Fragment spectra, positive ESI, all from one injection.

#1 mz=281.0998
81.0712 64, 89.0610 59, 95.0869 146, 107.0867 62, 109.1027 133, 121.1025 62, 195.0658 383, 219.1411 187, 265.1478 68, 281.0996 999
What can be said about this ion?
By mass alone: 107.0867 C8H11+. No formula scored well. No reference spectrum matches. tR 210 s.

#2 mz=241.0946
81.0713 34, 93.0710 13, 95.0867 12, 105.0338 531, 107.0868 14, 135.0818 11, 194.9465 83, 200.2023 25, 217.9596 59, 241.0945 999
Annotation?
Tentative formulas, best first: C7H18N2O5P+ 0.11. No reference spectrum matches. tR 187 s.

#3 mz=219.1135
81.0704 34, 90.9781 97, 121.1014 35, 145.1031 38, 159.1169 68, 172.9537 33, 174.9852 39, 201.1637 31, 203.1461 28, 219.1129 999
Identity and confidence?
By mass alone: 81.0704 C6H9+. No formula scored well. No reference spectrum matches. tR 187 s.

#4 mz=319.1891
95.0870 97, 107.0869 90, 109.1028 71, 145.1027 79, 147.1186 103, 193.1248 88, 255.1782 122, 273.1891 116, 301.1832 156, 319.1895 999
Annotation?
Best ion formula, uncertain: C19H27O4+. This scan alone may not settle the call. tR 206 s.

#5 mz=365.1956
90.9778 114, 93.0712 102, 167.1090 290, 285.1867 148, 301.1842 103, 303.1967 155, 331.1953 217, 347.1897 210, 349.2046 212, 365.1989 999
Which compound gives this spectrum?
Composition C20H29O6+; not identified further. This scan alone may not settle the call. tR 200 s.

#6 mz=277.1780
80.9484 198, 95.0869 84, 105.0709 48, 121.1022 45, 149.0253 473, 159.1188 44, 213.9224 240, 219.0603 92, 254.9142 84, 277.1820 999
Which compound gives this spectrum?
Composition C17H25O3+; not identified further. This scan alone may not settle the call. tR 203 s.

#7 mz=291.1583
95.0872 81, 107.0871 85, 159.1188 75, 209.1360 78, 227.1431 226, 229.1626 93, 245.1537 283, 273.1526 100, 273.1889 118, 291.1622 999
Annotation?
Precursor loses CH2O2 to 245.1537, CH2O2 + H2O to 227.1431. No formula scored well. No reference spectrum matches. tR 200 s.

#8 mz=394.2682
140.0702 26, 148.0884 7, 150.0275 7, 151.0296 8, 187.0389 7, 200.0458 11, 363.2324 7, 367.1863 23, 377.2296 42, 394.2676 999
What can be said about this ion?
Composition C19H37N3NaO4+; not identified further. Another ion of the same compound would help confirm this. tR 193 s.

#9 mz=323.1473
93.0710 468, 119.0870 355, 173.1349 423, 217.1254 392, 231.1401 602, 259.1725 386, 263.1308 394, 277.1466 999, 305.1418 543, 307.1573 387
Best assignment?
By mass alone: 93.0710 C7H9+. No formula scored well. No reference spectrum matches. tR 186 s.

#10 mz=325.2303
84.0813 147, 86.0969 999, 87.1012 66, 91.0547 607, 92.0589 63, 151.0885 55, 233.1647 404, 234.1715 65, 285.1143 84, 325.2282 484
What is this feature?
Assigned ions: 233.1647 C14H21N2O+, 91.0547 C7H7+, 86.0969 C5H12N+. Likely Denatonium, CC[N+](CC)(CC(=O)Nc1c(C)cccc1C)Cc1ccccc1 (C21H29N2O, [M]+). Class: Carboxylic acids and derivatives. Confidence 0.88. tR 204 s.
Structure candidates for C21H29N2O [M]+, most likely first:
Denatonium, CC[N+](CC)(CC(=O)Nc1c(C)cccc1C)Cc1ccccc1: 88%
none of these: 12%

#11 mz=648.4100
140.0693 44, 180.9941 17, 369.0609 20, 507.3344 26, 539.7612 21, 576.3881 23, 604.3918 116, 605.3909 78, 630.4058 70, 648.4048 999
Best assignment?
Likely formula C30H55N7O7 ([M+Na]+, ion C30H55N7NaO7+). Class: Carboxylic acids and derivatives. Another ion of the same compound would help confirm this. Confidence 0.86. tR 195 s.

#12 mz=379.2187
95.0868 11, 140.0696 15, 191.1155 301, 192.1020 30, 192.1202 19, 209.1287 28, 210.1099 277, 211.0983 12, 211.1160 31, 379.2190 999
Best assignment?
Likely formula C18H32N2O5 ([M+Na]+, ion C18H32N2NaO5+). Confidence 0.90. tR 197 s.

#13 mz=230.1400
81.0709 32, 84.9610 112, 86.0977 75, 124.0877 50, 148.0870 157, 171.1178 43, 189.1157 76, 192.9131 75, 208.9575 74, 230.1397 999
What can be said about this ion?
Best ion formula, uncertain: C12H16N5+. This spectrum alone may not be enough to confirm it. tR 185 s.

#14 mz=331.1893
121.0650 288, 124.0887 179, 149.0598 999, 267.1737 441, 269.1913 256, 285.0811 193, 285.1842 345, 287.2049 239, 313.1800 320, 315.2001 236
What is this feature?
Precursor loses H2O to 313.1800, CH2O2 to 285.1842, CH2O2 + H2O to 267.1737. No formula scored well. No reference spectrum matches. tR 210 s.

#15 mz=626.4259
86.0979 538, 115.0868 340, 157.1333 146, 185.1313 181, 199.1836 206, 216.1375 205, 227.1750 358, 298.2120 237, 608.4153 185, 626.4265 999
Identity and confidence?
Precursor loses H2O to 608.4153. Likely formula C30H55N7O7 ([M+H]+, ion C30H56N7O7+). Class: Carboxylic acids and derivatives. Confidence 0.96. tR 194 s.

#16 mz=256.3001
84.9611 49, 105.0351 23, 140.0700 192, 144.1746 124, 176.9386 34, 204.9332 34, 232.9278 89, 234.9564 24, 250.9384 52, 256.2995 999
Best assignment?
Best ion formula, uncertain: C17H38N+. This scan alone may not settle the call. tR 204 s.

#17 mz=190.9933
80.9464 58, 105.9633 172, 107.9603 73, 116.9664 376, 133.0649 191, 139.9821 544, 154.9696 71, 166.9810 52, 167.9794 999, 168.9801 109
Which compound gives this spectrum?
Reads as inorganic or metal-containing ion. Confidence 0.80. tR 191 s.

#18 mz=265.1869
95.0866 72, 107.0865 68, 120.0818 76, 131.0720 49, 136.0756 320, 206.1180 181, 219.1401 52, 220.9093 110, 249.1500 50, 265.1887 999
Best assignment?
No formula scored well. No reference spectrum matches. tR 190 s.

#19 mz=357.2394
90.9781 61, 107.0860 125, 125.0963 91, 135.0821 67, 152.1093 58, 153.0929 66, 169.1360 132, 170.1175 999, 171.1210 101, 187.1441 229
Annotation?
Likely formula C18H32N2O5 ([M+H]+, ion C18H33N2O5+). Another ion of the same compound would help confirm this. Confidence 0.82. tR 199 s.

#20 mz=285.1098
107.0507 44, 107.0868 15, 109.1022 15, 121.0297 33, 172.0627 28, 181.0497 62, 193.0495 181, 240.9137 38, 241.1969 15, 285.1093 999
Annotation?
Assigned ions: 193.0495 C10H9O4+, 181.0497 C9H9O4+. Best ion formula, uncertain: C15H18NaO4+. Confidence 0.53. tR 206 s.

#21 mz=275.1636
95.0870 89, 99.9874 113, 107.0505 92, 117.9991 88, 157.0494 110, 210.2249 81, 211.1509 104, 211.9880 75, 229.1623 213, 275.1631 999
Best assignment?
Composition C17H23O3+; not identified further. This scan alone may not settle the call. tR 205 s.

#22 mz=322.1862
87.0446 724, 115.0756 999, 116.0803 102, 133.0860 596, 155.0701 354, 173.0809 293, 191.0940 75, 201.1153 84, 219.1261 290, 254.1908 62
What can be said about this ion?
Best ion formula, uncertain: C14H28NO7+. Another ion of the same compound would help confirm this. Confidence 0.74. tR 213 s.

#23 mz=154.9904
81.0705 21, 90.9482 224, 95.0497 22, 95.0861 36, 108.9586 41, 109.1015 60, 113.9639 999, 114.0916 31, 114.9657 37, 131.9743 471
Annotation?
Probably not a sample metabolite as such: iron adduct ion, FeC4H7N2O+. Confidence 0.92. tR 208 s.

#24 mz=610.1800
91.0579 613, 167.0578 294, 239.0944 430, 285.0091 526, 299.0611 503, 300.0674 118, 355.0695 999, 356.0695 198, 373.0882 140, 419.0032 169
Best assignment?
Reads as siloxane background ion. Confidence 0.95. tR 201 s.

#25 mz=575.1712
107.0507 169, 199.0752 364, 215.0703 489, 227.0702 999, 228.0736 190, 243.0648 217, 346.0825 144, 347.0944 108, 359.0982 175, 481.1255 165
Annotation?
Likely formula C35H26O8 ([M+H]+, ion C35H27O8+). Class: 2-arylbenzofuran flavonoids. Confidence 0.74. tR 196 s.
Structure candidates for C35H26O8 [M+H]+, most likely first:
Viniferal, O=Cc1ccc2c(c1)C(c1cc(O)cc3c1C(c1cc(O)cc(O)c1)C(c1ccc(O)cc1)O3)C(c1ccc(O)cc1)O2: 43%
vitisinol B, O=Cc1ccc(O)c(C2c3cc(O)cc4c3C(c3cc(O)cc(O)c3C2c2ccc(O)cc2)C(c2ccc(O)cc2)O4)c1: 11%
O=Cc1ccc(O)c(C2c3cc(O)cc4c3C(c3c(O)ccc(O)c3C2c2ccc(O)cc2)C(c2ccc(O)cc2)O4)c1: 5%
none of these: 41%

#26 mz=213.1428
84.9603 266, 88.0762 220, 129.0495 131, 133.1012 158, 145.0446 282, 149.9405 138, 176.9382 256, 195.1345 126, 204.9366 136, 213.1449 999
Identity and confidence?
No formula scored well. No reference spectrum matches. tR 182 s.

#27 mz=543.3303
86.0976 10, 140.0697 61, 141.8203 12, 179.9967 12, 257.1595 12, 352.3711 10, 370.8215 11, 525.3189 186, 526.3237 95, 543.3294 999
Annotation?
Precursor loses H2O to 525.3189. Best ion formula, uncertain: C30H48NaO7+. Confidence 0.65. tR 205 s.
Structure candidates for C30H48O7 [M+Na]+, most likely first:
Cucurbitacin IIb, CC(C)(O)CCC(=O)C(C)(O)C1C(O)CC2(C)C3CC=C4C(CC(O)C(O)C4(C)C)C3(C)C(=O)CC12C: 32%
none of these: 68%

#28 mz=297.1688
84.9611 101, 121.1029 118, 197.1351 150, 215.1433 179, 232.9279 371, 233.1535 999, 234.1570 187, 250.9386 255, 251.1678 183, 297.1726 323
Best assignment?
Precursor loses CH2O2 + H2O to 233.1535. No formula scored well. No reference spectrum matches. tR 195 s.

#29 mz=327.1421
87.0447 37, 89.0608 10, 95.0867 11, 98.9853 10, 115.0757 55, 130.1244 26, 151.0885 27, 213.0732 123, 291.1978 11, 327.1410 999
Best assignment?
By mass alone: 95.0867 C7H11+, 89.0608 C4H9O2+, 87.0447 C4H7O2+. No formula scored well. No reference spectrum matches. tR 199 s.

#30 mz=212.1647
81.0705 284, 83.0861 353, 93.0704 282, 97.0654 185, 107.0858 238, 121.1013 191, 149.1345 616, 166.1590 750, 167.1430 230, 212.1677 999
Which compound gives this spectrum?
Precursor loses CH3NO to 167.1430, CH2O2 to 166.1590. By mass alone: 166.1590 C11H20N+, 107.0858 C8H11+, 93.0704 C7H9+, 83.0861 C6H11+, 81.0705 C6H9+. No formula scored well. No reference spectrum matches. tR 202 s.

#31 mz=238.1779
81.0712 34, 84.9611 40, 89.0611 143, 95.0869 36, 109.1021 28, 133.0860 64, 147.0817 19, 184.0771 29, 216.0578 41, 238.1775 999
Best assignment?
Composition C12H25NNaO2+; not identified further. Another ion of the same compound would help confirm this. tR 206 s.

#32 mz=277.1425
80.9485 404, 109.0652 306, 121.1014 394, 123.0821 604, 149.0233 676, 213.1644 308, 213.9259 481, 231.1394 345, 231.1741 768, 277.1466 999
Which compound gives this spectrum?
Best ion formula, uncertain: C16H21O4+. tR 191 s.

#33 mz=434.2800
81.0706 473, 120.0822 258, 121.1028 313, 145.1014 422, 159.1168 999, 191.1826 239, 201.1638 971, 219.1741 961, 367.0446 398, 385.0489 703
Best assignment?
Best ion formula, uncertain: C27H36N3O2+. Confidence 0.60. tR 185 s.

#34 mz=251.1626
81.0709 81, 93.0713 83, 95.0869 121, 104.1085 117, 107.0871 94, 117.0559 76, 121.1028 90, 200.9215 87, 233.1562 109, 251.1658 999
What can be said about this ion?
Best ion formula, uncertain: C15H23O3+. This scan alone may not settle the call. tR 211 s.

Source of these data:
Source given for the study: Homo sapiens
Instrument: Q Exactive
Preparation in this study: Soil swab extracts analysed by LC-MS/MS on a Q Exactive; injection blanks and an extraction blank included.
Setting: pine forest
Treatment: corpse decomposition
Time: 2 days since placement
Health: pre rupture
Material: soil beneath corpse left hip
Data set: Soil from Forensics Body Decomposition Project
